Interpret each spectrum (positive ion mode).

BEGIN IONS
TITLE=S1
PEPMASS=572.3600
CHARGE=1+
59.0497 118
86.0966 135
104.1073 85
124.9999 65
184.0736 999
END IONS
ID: Ion formula probably C30H53NO7P+. The selected precursor is its M+2 isotope peak. Estimated probability 0.54. Retention 381 s.

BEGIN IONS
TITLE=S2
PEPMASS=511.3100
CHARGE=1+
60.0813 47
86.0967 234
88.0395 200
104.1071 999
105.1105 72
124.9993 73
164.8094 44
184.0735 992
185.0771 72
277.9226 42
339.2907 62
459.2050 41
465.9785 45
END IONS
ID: By mass alone: 104.1071 C5H14NO+, 88.0395 C3H6NO2+, 86.0967 C5H12N+. Often a marker: 104.1071 (choline); isomers are possible. Formula: undetermined. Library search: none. Retention 405 s.

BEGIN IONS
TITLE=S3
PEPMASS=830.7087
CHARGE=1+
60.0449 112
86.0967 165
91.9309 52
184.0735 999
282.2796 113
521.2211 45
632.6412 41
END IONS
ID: By mass alone: 86.0967 C5H12N+, 60.0449 C2H6NO+. Formula: undetermined. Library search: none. Retention 515 s.

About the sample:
Source: Mus musculus
MS platform: Q Exactive
Preparation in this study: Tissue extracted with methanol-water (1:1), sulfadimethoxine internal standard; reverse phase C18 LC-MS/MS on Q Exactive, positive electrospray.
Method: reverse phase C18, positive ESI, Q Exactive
Extract: methanol-water (1:1)
Material: caecum
Data set: ABX 3D Mouse Plates 1-16
